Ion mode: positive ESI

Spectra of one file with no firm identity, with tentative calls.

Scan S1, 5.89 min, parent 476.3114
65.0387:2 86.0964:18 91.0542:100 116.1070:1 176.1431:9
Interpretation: Tentatively CC(C)CC(C=O)NC(=O)C(CC(C)C)NC(=O)C(CC(C)C)NC(=O)OCc1ccccc1 or a related isomer (C26H41N3O5, [M+H]+). Likely class: Carboxylic acids and derivatives. (p = 0.63).
Candidates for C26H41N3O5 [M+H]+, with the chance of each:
  CC(C)CC(C=O)NC(=O)C(CC(C)C)NC(=O)C(CC(C)C)NC(=O)OCc1ccccc1, p=0.63
  CCCCC(C=O)NC(=O)C(CC(C)C)NC(=O)C(CC(C)C)NC(=O)OCc1ccccc1, p=0.18
  something else, p=0.19
Assigned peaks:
  86.0964: C5H12N+
  91.0542: C7H7+
  176.1431: C12H18N+

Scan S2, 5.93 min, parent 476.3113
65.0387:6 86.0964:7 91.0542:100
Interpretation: Tentatively CC(C)CC(C=O)NC(=O)C(CC(C)C)NC(=O)C(CC(C)C)NC(=O)OCc1ccccc1 or a related isomer (C26H41N3O5, [M+H]+). Likely class: Carboxylic acids and derivatives. (p = 0.63).
Candidates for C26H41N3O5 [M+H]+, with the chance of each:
  CC(C)CC(C=O)NC(=O)C(CC(C)C)NC(=O)C(CC(C)C)NC(=O)OCc1ccccc1, p=0.63
  CCCCC(C=O)NC(=O)C(CC(C)C)NC(=O)C(CC(C)C)NC(=O)OCc1ccccc1, p=0.18
  something else, p=0.19
Assigned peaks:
  65.0387: C5H5+
  86.0964: C5H12N+
  91.0542: C7H7+

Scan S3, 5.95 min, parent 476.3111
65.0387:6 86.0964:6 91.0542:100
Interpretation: Tentatively CC(C)CC(C=O)NC(=O)C(CC(C)C)NC(=O)C(CC(C)C)NC(=O)OCc1ccccc1 or a related isomer (C26H41N3O5, [M+H]+). Likely class: Carboxylic acids and derivatives. (p = 0.63).
Candidates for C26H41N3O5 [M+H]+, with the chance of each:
  CC(C)CC(C=O)NC(=O)C(CC(C)C)NC(=O)C(CC(C)C)NC(=O)OCc1ccccc1, p=0.63
  CCCCC(C=O)NC(=O)C(CC(C)C)NC(=O)C(CC(C)C)NC(=O)OCc1ccccc1, p=0.18
  something else, p=0.19
Assigned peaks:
  65.0387: C5H5+
  86.0964: C5H12N+
  91.0542: C7H7+

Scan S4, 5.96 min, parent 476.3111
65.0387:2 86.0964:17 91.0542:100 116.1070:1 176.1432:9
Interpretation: Tentatively CC(C)CC(C=O)NC(=O)C(CC(C)C)NC(=O)C(CC(C)C)NC(=O)OCc1ccccc1 or a related isomer (C26H41N3O5, [M+H]+). Likely class: Carboxylic acids and derivatives. (p = 0.63).
Candidates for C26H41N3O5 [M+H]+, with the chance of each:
  CC(C)CC(C=O)NC(=O)C(CC(C)C)NC(=O)C(CC(C)C)NC(=O)OCc1ccccc1, p=0.63
  CCCCC(C=O)NC(=O)C(CC(C)C)NC(=O)C(CC(C)C)NC(=O)OCc1ccccc1, p=0.18
  something else, p=0.19
Assigned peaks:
  86.0964: C5H12N+
  91.0542: C7H7+
  176.1432: C12H18N+

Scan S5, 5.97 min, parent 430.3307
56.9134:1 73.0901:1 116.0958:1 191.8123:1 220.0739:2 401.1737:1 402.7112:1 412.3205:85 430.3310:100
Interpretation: Ion formula C27H44NO3+; adduct and structure open. Likely class: Steroids and steroid derivatives. This scan alone may not settle the call. (p = 0.97).
Candidates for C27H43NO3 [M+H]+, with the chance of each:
  Peiminine, CC1CCC2N(C1)CC1C3CC4C(CC(=O)C5CC(O)CCC54C)C3CCC1C2(C)O, p=0.19
  something else, p=0.81
Assigned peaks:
  412.3205: C27H42NO2+ (H2O lost)
  430.3310: C27H44NO3+ (precursor)

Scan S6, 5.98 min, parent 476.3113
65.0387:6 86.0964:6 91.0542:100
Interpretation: Tentatively CC(C)CC(C=O)NC(=O)C(CC(C)C)NC(=O)C(CC(C)C)NC(=O)OCc1ccccc1 or a related isomer (C26H41N3O5, [M+H]+). (p = 0.63).
Candidates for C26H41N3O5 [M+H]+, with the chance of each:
  CC(C)CC(C=O)NC(=O)C(CC(C)C)NC(=O)C(CC(C)C)NC(=O)OCc1ccccc1, p=0.63
  CCCCC(C=O)NC(=O)C(CC(C)C)NC(=O)C(CC(C)C)NC(=O)OCc1ccccc1, p=0.18
  something else, p=0.19
Assigned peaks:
  65.0387: C5H5+
  86.0964: C5H12N+
  91.0542: C7H7+

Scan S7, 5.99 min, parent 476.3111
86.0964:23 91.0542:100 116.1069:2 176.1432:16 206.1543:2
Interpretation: Tentatively CC(C)CC(C=O)NC(=O)C(CC(C)C)NC(=O)C(CC(C)C)NC(=O)OCc1ccccc1 or a related isomer (C26H41N3O5, [M+H]+). Likely class: Carboxylic acids and derivatives. (p = 0.63).
Candidates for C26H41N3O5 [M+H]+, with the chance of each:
  CC(C)CC(C=O)NC(=O)C(CC(C)C)NC(=O)C(CC(C)C)NC(=O)OCc1ccccc1, p=0.63
  CCCCC(C=O)NC(=O)C(CC(C)C)NC(=O)C(CC(C)C)NC(=O)OCc1ccccc1, p=0.18
  something else, p=0.19
Assigned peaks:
  86.0964: C5H12N+
  91.0542: C7H7+
  176.1432: C12H18N+

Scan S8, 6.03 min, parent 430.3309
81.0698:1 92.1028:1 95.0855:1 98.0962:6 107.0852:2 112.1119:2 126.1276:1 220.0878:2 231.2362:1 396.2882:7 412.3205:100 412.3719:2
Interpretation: Tentatively Peiminine, CC1CCC2N(C1)CC1C3CC4C(CC(=O)C5CC(O)CCC54C)C3CCC1C2(C)O (C27H43NO3, [M+H]+). Likely class: Steroids and steroid derivatives. (p = 0.65).
Candidates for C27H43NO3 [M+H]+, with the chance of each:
  Peiminine, CC1CCC2N(C1)CC1C3CC4C(CC(=O)C5CC(O)CCC54C)C3CCC1C2(C)O, p=0.65
  CC1CCC2N(C1)CC1C3CC4C(CC5(O)OC6CCC4(C)C5C6)C3CCC1C2(C)O, p=0.07
  something else, p=0.28
Assigned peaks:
  98.0962: C6H12N+
  412.3205: C27H42NO2+ (H2O lost)
